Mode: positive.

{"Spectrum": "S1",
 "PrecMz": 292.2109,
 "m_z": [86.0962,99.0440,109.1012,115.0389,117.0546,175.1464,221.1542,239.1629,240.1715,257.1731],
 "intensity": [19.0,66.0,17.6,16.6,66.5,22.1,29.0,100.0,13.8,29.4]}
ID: Tentative composition C14H30NO5+. tR 209 s.
Peaks: m/z 257.1731 C14H25O4+ loss of H2O + NH3; m/z 239.1629 C14H23O3+ loss of 2 H2O + NH3; m/z 221.1542 C14H21O2+ loss of H9NO3; m/z 175.1464 C13H19+; m/z 117.0546 C5H9O3+; m/z 115.0389 C5H7O3+; m/z 109.1012 C8H13+; m/z 99.0440 C5H7O2+; m/z 86.0962 C5H12N+

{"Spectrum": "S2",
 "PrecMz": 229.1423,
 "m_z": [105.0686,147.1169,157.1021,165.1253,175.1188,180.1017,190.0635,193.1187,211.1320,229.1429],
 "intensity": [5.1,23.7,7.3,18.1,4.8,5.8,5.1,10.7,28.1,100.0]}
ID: C12H21O4+; most likely C12H20O4 as [M+H]+. No structure assigned. tR 205 s.

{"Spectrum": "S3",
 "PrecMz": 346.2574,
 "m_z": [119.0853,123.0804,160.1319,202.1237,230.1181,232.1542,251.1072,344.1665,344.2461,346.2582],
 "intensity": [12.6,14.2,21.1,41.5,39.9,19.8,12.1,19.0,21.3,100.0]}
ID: Tentative composition C18H36NO5+. The call may need more than this one scan. tR 229 s.

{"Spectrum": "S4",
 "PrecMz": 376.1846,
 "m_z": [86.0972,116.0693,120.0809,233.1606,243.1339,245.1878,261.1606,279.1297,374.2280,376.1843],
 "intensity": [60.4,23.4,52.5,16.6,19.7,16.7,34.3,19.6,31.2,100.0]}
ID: Tentative composition C19H26N3O5+. Another ion of the same compound would help confirm this. tR 177 s.
Peaks: m/z 376.1843 C19H26N3O5+ precursor; m/z 261.1606 C15H21N2O2+; m/z 243.1339 C11H19N2O4+; m/z 120.0809 C8H10N+; m/z 116.0693 C5H10NO2+; m/z 86.0972 C5H12N+

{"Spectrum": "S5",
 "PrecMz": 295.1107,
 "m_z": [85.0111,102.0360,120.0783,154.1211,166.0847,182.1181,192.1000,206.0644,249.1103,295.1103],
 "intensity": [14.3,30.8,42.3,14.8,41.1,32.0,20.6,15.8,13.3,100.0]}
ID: C14H19N2O3S+; most likely C14H18N2O3S as [M+H]+. No structure assigned. Likely class: Carboxylic acids and derivatives. tR 183 s.
Peaks: m/z 295.1103 C14H19N2O3S+ precursor; m/z 206.0644 C11H12NOS+ loss of C3H7NO2; m/z 192.1000 C11H14NO2+; m/z 182.1181 C10H16NO2+; m/z 166.0847 C9H12NO2+; m/z 154.1211 C9H16NO+; m/z 102.0360 C4H8NS+; m/z 85.0111 C4H5S+
Ranked candidates for C14H18N2O3S [M+H]+: CC1NC(C(=O)NC(Cc2ccccc2)C(=O)O)CS1 (47%); other (53%)

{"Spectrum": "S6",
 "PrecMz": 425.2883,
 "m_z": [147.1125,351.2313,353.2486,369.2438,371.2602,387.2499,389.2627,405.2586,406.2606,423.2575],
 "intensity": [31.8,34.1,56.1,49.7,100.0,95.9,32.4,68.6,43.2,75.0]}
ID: Not annotated. tR 226 s.

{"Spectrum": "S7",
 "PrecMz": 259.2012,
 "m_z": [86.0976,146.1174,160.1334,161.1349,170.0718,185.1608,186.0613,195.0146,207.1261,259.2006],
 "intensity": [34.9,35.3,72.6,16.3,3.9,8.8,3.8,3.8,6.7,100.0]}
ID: C13H27N2O3+; most likely C13H26N2O3 as [M+H]+. No structure assigned. Likely class: Carboxylic acids and derivatives. This scan alone may not settle the call. tR 190 s.
Peaks: m/z 259.2006 C13H27N2O3+ precursor; m/z 160.1334 C8H18NO2+ loss of C5H9NO; m/z 146.1174 C7H16NO2+

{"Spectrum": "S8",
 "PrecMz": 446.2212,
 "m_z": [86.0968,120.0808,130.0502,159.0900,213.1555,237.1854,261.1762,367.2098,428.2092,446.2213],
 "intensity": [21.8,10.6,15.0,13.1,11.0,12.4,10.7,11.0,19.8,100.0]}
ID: Neutral losses: H2O to 428.2092. By mass alone: 130.0502 C5H8NO3+, 120.0808 C8H10N+, 86.0968 C5H12N+. tR 196 s.

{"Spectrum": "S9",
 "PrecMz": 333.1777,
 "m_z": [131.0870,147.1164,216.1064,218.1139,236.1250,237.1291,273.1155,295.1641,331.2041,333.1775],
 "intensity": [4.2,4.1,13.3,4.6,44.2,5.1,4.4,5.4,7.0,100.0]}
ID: Tentative composition C16H26N2NaO4+. tR 216 s.
Peaks: m/z 333.1775 C16H26N2NaO4+ precursor; m/z 236.1250 C11H19NNaO3+ loss of C5H7NO; m/z 218.1139 C11H17NNaO2+; m/z 147.1164 C11H15+

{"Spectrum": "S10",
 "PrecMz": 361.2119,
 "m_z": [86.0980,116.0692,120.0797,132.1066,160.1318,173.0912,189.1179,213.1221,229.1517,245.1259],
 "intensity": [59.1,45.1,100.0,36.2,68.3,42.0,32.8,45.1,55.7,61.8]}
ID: By mass alone: 116.0692 C5H10NO2+. tR 176 s.

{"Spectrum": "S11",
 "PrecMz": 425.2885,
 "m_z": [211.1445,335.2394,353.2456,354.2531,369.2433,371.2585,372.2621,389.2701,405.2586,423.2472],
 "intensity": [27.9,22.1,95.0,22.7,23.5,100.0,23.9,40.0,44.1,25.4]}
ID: Neutral losses: 2 H2O to 389.2701, 3 H2O to 371.2585. tR 225 s.

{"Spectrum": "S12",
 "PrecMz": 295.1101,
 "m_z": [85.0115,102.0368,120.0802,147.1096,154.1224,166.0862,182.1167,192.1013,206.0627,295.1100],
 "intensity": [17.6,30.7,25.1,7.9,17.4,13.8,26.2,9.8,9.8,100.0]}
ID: C14H19N2O3S+; most likely C14H18N2O3S as [M+H]+. No structure assigned. Likely class: Carboxylic acids and derivatives. tR 188 s.
Peaks: m/z 295.1100 C14H19N2O3S+ precursor; m/z 206.0627 C11H12NOS+ loss of C3H7NO2; m/z 192.1013 C11H14NO2+; m/z 182.1167 C10H16NO2+; m/z 166.0862 C9H12NO2+; m/z 154.1224 C9H16NO+; m/z 120.0802 C8H10N+; m/z 102.0368 C4H8NS+; m/z 85.0115 C4H5S+
Ranked candidates for C14H18N2O3S [M+H]+: CC1NC(C(=O)NC(Cc2ccccc2)C(=O)O)CS1 (47%); other (53%)

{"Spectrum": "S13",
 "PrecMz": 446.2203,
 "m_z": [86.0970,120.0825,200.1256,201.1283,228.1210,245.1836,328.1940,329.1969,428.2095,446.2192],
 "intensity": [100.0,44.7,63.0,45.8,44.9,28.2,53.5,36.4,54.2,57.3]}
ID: Neutral losses: H2O to 428.2095. By mass alone: 86.0970 C5H12N+. tR 201 s.

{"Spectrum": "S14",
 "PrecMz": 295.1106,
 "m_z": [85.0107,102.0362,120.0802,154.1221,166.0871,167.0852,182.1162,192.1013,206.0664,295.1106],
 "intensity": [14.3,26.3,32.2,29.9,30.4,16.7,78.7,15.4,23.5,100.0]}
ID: C14H19N2O3S+; most likely C14H18N2O3S as [M+H]+. No structure assigned. Likely class: Carboxylic acids and derivatives. tR 185 s.
Peaks: m/z 295.1106 C14H19N2O3S+ precursor; m/z 192.1013 C11H14NO2+; m/z 182.1162 C10H16NO2+; m/z 154.1221 C9H16NO+; m/z 120.0802 C8H10N+; m/z 102.0362 C4H8NS+; m/z 85.0107 C4H5S+
Ranked candidates for C14H18N2O3S [M+H]+: CC1NC(C(=O)NC(Cc2ccccc2)C(=O)O)CS1 (47%); other (53%)

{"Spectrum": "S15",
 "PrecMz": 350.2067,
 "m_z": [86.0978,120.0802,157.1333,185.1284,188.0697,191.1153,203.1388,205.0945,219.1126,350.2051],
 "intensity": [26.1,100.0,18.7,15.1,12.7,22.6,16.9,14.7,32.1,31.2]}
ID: C18H28N3O4+; most likely C18H27N3O4 as [M+H]+. No structure assigned. tR 182 s.
Peaks: m/z 350.2051 C18H28N3O4+ precursor; m/z 219.1126 C12H15N2O2+; m/z 203.1388 C9H19N2O3+; m/z 188.0697 C11H10NO2+; m/z 185.1284 C9H17N2O2+; m/z 157.1333 C8H17N2O+; m/z 120.0802 C8H10N+
Ranked candidates for C18H27N3O4 [M+H]+: Phe-Ala-Leu, CC(C)CC(NC(=O)C(C)NC(=O)C(N)Cc1ccccc1)C(=O)O (8%); Ala-Phe-Leu, CC(C)CC(NC(=O)C(Cc1ccccc1)NC(=O)C(C)N)C(=O)O (8%); Phe-Ala-Ile, CCC(C)C(NC(=O)C(C)NC(=O)C(N)Cc1ccccc1)C(=O)O (4%); Leu-Ala-Phe, CC(C)CC(N)C(=O)NC(C)C(=O)NC(Cc1ccccc1)C(=O)O (3%); other (77%)

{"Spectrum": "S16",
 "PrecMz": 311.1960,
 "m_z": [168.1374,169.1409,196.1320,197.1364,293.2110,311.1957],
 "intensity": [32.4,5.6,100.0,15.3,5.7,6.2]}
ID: C16H27N2O4+; most likely C16H26N2O4 as [M+H]+. No structure assigned. Likely class: Carboxylic acids and derivatives. tR 216 s.
Peaks: m/z 311.1957 C16H27N2O4+ precursor; m/z 196.1320 C11H18NO2+; m/z 168.1374 C10H18NO+
Ranked candidates for C16H26N2O4 [M+H]+: CC(C)(C)CC(=O)N1CCCC1C(=O)N1CCC(C(=O)O)C1 (13%); CCCCCC(=O)N1CCCC1C(=O)N1CCCC1C(=O)O (in silico) (6%); other (81%)

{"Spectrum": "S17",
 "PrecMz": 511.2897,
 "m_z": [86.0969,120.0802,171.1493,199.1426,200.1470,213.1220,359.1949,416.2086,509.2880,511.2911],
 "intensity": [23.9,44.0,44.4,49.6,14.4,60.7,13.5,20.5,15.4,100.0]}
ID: By mass alone: 120.0802 C8H10N+, 86.0969 C5H12N+. tR 215 s.

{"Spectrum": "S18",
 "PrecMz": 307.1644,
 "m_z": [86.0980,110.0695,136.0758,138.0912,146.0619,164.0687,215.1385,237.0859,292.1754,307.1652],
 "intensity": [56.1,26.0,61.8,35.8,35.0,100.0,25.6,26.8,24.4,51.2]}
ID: Tentative composition C16H23N2O4+. tR 188 s.

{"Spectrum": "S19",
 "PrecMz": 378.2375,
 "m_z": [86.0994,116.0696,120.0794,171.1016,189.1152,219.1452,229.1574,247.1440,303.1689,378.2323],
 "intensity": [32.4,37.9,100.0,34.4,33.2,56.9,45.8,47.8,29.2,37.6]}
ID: Tentative composition C20H32N3O4+. tR 196 s.
Peaks: m/z 303.1689 C17H23N2O3+ loss of C3H9NO; m/z 247.1440 C14H19N2O2+; m/z 229.1574 C16H21O+; m/z 189.1152 C12H15NO+•; m/z 171.1016 C9H15O3+; m/z 120.0794 C8H10N+; m/z 116.0696 C5H10NO2+

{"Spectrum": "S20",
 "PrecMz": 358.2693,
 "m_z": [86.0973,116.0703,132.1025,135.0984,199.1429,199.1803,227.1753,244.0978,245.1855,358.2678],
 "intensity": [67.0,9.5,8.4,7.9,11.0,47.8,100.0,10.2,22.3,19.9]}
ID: C18H36N3O4+; most likely C18H35N3O4 as [M+H]+. No structure assigned. tR 198 s.
Peaks: m/z 358.2678 C18H36N3O4+ precursor; m/z 245.1855 C12H25N2O3+; m/z 227.1753 C12H23N2O2+; m/z 199.1803 C11H23N2O+; m/z 199.1429 C10H19N2O2+; m/z 132.1025 C6H14NO2+; m/z 116.0703 C5H10NO2+; m/z 86.0973 C5H12N+
Ranked candidates for C18H35N3O4 [M+H]+: Leu-leu-leu, CC(C)CC(N)C(=O)NC(CC(C)C)C(=O)NC(CC(C)C)C(=O)O (14%); Ile-Ile-Ile, CCC(C)C(N)C(=O)NC(C(=O)NC(C(=O)O)C(C)CC)C(C)CC (4%); Ile-Leu-Leu, CCC(C)C(N)C(=O)NC(CC(C)C)C(=O)NC(CC(C)C)C(=O)O (3%); Leu-Ile-Leu, CCC(C)C(NC(=O)C(N)CC(C)C)C(=O)NC(CC(C)C)C(=O)O (3%); other (76%)

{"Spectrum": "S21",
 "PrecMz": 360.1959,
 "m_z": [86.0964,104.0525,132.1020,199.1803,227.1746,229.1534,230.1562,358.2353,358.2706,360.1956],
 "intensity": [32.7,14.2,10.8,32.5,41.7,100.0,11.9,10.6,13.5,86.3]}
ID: C16H30N3O4S+; most likely C16H29N3O4S as [M+H]+. No structure assigned. tR 184 s.
Peaks: m/z 360.1956 C16H30N3O4S+ precursor; m/z 229.1534 C11H21N2O3+; m/z 227.1746 C12H23N2O2+; m/z 199.1803 C11H23N2O+; m/z 132.1020 C6H14NO2+; m/z 104.0525 C4H10NS+; m/z 86.0964 C5H12N+
Ranked candidates for C16H29N3O4S [M+H]+: Met-Pro-Ile, CCC(C)C(NC(=O)C1CCCN1C(=O)C(N)CCSC)C(=O)O (16%); Met-Pro-Leu, CSCCC(N)C(=O)N1CCCC1C(=O)NC(CC(C)C)C(=O)O (5%); other (79%)

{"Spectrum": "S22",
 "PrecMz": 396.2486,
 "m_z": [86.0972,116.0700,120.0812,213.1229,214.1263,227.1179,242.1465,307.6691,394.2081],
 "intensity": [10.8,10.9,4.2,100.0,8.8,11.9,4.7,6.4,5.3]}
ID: C20H34N3O5+; most likely C20H33N3O5 as [M+H]+. No structure assigned. Likely class: Polypeptides. tR 209 s.
Peaks: m/z 213.1229 C10H17N2O3+; m/z 120.0812 C8H10N+; m/z 116.0700 C5H10NO2+; m/z 86.0972 C5H12N+
Ranked candidates for C20H33N3O5 [M+H]+: CCCC(=O)NC(C(=O)N1CCCC1C(=O)N1CCCC1C(=O)O)C(C)CC (in silico) (13%); other (87%)

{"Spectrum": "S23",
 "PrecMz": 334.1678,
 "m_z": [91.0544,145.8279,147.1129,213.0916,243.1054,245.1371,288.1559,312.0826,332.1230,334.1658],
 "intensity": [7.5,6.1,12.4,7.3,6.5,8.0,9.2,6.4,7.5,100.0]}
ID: Tentative composition C18H25ClN3O+. tR 189 s.

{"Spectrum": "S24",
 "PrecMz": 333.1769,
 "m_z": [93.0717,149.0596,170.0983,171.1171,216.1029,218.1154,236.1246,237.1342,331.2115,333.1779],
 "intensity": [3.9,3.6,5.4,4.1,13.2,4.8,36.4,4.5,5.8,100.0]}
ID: C16H26N2NaO4+; most likely C16H26N2O4 as [M+Na]+. No structure assigned. tR 217 s.
Peaks: m/z 333.1779 C16H26N2NaO4+ precursor; m/z 236.1246 C11H19NNaO3+ loss of C5H7NO; m/z 216.1029 C13H14NO2+; m/z 171.1171 C13H15+; m/z 149.0596 C9H9O2+

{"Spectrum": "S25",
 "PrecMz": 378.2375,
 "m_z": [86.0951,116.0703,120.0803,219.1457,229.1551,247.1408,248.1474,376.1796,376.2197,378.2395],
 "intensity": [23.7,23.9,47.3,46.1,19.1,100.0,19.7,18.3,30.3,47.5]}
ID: Ion formula C20H32N3O4+; adduct and structure open. tR 198 s.
Peaks: m/z 378.2395 C20H32N3O4+ precursor; m/z 229.1551 C11H21N2O3+; m/z 120.0803 C8H10N+; m/z 116.0703 C5H10NO2+; m/z 86.0951 C5H12N+

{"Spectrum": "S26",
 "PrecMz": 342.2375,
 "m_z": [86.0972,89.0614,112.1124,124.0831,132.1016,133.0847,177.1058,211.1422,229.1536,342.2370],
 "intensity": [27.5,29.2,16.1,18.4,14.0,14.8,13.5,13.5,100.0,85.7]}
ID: [M+H]+ of C17H31N3O4; a weak lead is diprotin A, CCC(C)C(N)C(=O)N1CCCC1C(=O)NC(C(=O)O)C(C)CC or something close to it. tR 197 s.
Peaks: m/z 342.2370 C17H32N3O4+ precursor; m/z 229.1536 C11H21N2O3+; m/z 211.1422 C11H19N2O2+; m/z 132.1016 C6H14NO2+; m/z 112.1124 C7H14N+; m/z 86.0972 C5H12N+
Ranked candidates for C17H31N3O4 [M+H]+: diprotin A, CCC(C)C(N)C(=O)N1CCCC1C(=O)NC(C(=O)O)C(C)CC (32%); Leu-Pro-Ile, CCC(C)C(NC(=O)C1CCCN1C(=O)C(N)CC(C)C)C(=O)O (7%); Ile-Pro-Leu, CCC(C)C(N)C(=O)N1CCCC1C(=O)NC(CC(C)C)C(=O)O (4%); CCC(C)C(N)C(=O)N1CCC(C(=O)NC(C(=O)O)C(C)C)CC1 (4%); other (53%)

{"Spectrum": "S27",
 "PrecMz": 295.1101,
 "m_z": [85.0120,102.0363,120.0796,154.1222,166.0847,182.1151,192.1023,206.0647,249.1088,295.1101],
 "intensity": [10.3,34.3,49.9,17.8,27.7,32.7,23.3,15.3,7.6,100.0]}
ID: Tentative composition C14H19N2O3S+. This scan alone may not settle the call. tR 184 s.
Peaks: m/z 295.1101 C14H19N2O3S+ precursor; m/z 192.1023 C11H14NO2+; m/z 166.0847 C9H12NO2+; m/z 154.1222 C9H16NO+; m/z 120.0796 C8H10N+; m/z 102.0363 C4H8NS+

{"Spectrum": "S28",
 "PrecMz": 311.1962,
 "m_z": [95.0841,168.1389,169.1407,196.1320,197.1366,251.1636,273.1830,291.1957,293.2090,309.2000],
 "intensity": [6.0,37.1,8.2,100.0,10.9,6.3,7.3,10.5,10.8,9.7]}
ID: Tentative composition C16H27N2O4+. tR 214 s.
Peaks: m/z 251.1636 C15H23O3+ loss of CH4N2O; m/z 196.1320 C11H18NO2+; m/z 168.1389 C10H18NO+; m/z 95.0841 C7H11+

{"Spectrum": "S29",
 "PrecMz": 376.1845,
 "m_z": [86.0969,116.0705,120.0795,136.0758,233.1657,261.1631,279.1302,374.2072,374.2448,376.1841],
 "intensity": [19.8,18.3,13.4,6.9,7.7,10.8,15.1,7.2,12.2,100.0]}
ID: Tentative composition C19H26N3O5+. Another ion of the same compound would help confirm this. tR 175 s.
Peaks: m/z 376.1841 C19H26N3O5+ precursor; m/z 233.1657 C14H21N2O+; m/z 136.0758 C8H10NO+; m/z 120.0795 C8H10N+; m/z 116.0705 C5H10NO2+; m/z 86.0969 C5H12N+

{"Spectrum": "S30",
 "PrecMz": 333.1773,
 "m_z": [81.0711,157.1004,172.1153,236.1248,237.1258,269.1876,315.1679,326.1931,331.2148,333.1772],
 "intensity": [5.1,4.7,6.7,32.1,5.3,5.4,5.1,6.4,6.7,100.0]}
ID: Tentative composition C16H26N2NaO4+. tR 221 s.

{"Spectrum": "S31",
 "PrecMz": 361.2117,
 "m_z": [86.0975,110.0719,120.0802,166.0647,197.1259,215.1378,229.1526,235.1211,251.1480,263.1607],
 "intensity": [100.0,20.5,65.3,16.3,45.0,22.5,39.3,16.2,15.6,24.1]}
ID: By mass alone: 120.0802 C8H10N+. tR 175 s.

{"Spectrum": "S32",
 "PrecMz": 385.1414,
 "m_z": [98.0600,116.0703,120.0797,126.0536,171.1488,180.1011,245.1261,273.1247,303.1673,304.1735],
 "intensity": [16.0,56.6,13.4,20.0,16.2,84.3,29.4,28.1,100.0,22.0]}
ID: Tentative composition C17H25N2O6S+. This scan alone may not settle the call. tR 193 s.
Peaks: m/z 245.1261 C14H17N2O2+; m/z 180.1011 C10H14NO2+; m/z 171.1488 C9H19N2O+; m/z 126.0536 C6H8NO2+; m/z 120.0797 C8H10N+; m/z 116.0703 C5H10NO2+; m/z 98.0600 C5H8NO+

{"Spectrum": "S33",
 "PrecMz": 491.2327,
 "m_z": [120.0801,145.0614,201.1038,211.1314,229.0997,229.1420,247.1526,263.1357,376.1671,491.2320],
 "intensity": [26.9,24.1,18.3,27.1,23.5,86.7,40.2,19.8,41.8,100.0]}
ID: C24H35N4O5S+; most likely C24H34N4O5S as [M+H]+. No structure assigned. This scan alone may not settle the call. tR 204 s.
Peaks: m/z 491.2320 C24H35N4O5S+ precursor; m/z 263.1357 C9H19N4O5+; m/z 229.1420 C12H21O4+; m/z 211.1314 C12H19O3+; m/z 201.1038 C9H17N2OS+; m/z 145.0614 C5H9N2O3+; m/z 120.0801 C8H10N+
Ranked candidates for C24H34N4O5S [M+H]+: CSCCC(N)C(=O)N1CCCC1C(=O)NC(Cc1ccccc1)C(=O)N1CCCC1C(=O)O (in silico) (12%); other (88%)

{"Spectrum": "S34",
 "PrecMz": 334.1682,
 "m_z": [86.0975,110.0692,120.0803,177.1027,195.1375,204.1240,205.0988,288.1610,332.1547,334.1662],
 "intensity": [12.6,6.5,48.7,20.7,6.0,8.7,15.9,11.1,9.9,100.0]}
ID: C15H28NO5S+; most likely C15H27NO5S as [M+H]+. No structure assigned. Likely class: Carboxylic acids and derivatives. This scan alone may not settle the call. tR 178 s.
Peaks: m/z 334.1662 C15H28NO5S+ precursor; m/z 288.1610 C14H26NO3S+ loss of CH2O2; m/z 204.1240 C9H18NO4+; m/z 195.1375 C12H19O2+; m/z 120.0803 C8H10N+
Ranked candidates for C15H27NO5S [M+H]+: CSCCC(NC(=O)CCCCCCCCC(=O)O)C(=O)O (in silico) (13%); other (87%)

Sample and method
Organism: Mus musculus
Acquired on: maXis
Study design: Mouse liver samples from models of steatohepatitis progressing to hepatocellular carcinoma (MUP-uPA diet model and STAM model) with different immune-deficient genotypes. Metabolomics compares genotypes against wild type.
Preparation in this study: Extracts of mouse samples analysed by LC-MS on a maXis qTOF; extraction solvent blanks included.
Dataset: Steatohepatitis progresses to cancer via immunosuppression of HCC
